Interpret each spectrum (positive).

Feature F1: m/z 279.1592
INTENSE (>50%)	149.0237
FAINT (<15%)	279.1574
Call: C16H23O4+; most likely C16H22O4 as [M+H]+. No structure assigned. Class: Benzene and substituted derivatives. tR 18.1 min.
Peaks:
m/z 279.1574 C16H23O4+ (precursor)
m/z 149.0237 C8H5O3+
Chance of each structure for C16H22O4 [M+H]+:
0.30 Diisobutyl phthalate, CC(C)COC(=O)c1ccccc1C(=O)OCC(C)C
0.07 Dibutyl phthalate, CCCCOC(=O)c1ccccc1C(=O)OCCCC
0.06 Octyl hydrogen phthalate, CCCCCCCCOC(=O)c1ccccc1C(=O)O
0.57 none of these

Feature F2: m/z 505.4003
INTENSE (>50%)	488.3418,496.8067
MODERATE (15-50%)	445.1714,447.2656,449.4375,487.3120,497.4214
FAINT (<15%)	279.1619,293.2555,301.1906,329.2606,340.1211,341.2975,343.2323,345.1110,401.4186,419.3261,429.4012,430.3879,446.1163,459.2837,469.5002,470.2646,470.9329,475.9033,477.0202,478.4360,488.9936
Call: Best ion formula, uncertain: C30H53N2O4+. This scan alone may not settle the call. Much of the strong signal is not assigned to this ion. tR 18.1 min.

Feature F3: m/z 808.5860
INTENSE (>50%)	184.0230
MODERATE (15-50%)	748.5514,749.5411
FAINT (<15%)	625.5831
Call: Composition C46H83NO8P+; not identified further. This scan alone may not settle the call. tR 19.0 min.

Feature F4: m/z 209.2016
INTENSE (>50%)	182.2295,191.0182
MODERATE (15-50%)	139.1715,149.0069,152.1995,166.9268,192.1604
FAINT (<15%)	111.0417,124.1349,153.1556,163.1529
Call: Composition C13H25N2+; not identified further. This scan alone may not settle the call. Much of the strong signal is not assigned to this ion. tR 19.2 min.

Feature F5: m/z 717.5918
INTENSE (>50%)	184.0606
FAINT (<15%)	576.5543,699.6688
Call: Best ion formula, uncertain: C40H82N2O6P+. This scan alone may not settle the call. tR 19.2 min.

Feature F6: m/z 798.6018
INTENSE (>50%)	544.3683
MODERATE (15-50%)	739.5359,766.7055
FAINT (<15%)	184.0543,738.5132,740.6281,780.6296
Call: Composition C45H85NO8P+; not identified further. This scan alone may not settle the call. Much of the strong signal is not assigned to this ion. tR 19.2 min.

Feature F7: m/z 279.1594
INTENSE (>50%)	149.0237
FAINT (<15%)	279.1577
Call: C16H23O4+; most likely C16H22O4 as [M+H]+. No structure assigned. tR 19.3 min.
Peaks:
m/z 279.1577 C16H23O4+ (precursor)
m/z 149.0237 C8H5O3+
Chance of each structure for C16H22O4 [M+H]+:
0.28 Octyl hydrogen phthalate, CCCCCCCCOC(=O)c1ccccc1C(=O)O
0.07 Dibutyl phthalate, CCCCOC(=O)c1ccccc1C(=O)OCCCC
0.07 Diisobutyl phthalate, CC(C)COC(=O)c1ccccc1C(=O)OCC(C)C
0.58 none of these

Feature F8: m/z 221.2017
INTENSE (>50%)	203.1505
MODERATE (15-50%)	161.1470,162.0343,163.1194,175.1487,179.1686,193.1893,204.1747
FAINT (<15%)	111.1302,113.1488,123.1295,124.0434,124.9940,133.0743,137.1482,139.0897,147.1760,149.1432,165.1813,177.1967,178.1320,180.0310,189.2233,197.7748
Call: Best ion formula, uncertain: C14H25N2+. This scan alone may not settle the call. Much of the strong signal is not assigned to this ion. tR 19.8 min.

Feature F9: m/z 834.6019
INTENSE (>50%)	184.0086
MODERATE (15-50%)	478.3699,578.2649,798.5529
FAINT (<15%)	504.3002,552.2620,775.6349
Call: Best ion formula, uncertain: C48H85NO8P+. tR 20.2 min.

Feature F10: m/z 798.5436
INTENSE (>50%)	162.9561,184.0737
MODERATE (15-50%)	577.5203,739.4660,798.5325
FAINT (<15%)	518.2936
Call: C42H82KNO8P+; most likely C42H82NO8P as [M+K]+. No structure assigned. tR 20.4 min.
Peaks:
m/z 577.5203 C37H69O4+
m/z 162.9561 C2H5KO4P+

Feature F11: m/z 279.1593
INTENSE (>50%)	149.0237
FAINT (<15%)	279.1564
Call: C16H23O4+; most likely C16H22O4 as [M+H]+. No structure assigned. Class: Benzene and substituted derivatives. tR 20.5 min.
Peaks:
m/z 149.0237 C8H5O3+
Chance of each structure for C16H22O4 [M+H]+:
0.30 Dibutyl phthalate, CCCCOC(=O)c1ccccc1C(=O)OCCCC
0.05 Octyl hydrogen phthalate, CCCCCCCCOC(=O)c1ccccc1C(=O)O
0.04 Diisobutyl phthalate, CC(C)COC(=O)c1ccccc1C(=O)OCC(C)C
0.61 none of these

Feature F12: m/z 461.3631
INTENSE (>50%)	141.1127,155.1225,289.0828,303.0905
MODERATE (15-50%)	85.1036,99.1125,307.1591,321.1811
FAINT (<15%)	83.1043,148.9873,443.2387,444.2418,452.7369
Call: Composition C29H49O4+; not identified further. This scan alone may not settle the call. Much of the strong signal is not assigned to this ion. tR 20.6 min.

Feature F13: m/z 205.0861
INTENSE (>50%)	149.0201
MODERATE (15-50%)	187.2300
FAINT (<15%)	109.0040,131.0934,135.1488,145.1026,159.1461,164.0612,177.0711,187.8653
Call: Composition C12H13O3+; not identified further. This scan alone may not settle the call. Much of the strong signal is not assigned to this ion. tR 20.8 min.

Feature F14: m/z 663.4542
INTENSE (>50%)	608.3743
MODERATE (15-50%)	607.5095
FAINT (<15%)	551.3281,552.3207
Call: Composition C42H64O4P+; not identified further. This scan alone may not settle the call. Much of the strong signal is not assigned to this ion. tR 20.9 min.

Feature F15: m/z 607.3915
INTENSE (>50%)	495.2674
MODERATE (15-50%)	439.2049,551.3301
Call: C38H56O4P+; most likely C38H55O4P as [M+H]+. No structure assigned. Class: Organic phosphoric acids and derivatives. tR 20.9 min.
Peaks:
m/z 551.3301 C34H48O4P+ (C4H8 lost)
m/z 495.2674 C30H40O4P+
m/z 439.2049 C26H32O4P+
Chance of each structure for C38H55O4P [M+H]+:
0.16 CC(C)(C)c1ccc(OP(=O)(Oc2ccc(C(C)(C)C)cc2C(C)(C)C)Oc2ccc(C(C)(C)C)cc2C(C)(C)C)cc1 (in silico)
0.04 (2-tert-butylphenyl) bis(2,4-ditert-butylphenyl) phosphate, CC(C)(C)c1ccc(OP(=O)(Oc2ccccc2C(C)(C)C)Oc2ccc(C(C)(C)C)cc2C(C)(C)C)c(C(C)(C)C)c1
0.80 none of these

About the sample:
Sample origin: Homo sapiens
MS platform: LTQ Velos ETD
Run details: clinical group: reference population, no known metabolic disease; method: LC-MS/MS lipidomics, positive mode; material: cerebrospinal fluid
Data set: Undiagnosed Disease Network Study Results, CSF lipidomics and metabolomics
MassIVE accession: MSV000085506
